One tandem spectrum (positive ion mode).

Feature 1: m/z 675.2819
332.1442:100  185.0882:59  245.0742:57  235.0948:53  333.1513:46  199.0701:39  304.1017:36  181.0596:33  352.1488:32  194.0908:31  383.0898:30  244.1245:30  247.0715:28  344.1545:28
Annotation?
No confident match or formula. It comes off at 2.5 min.

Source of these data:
MS platform: maXis
Study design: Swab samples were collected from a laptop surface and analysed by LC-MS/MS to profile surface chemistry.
Sample: run type: blank
Data set: laptop v3
Repository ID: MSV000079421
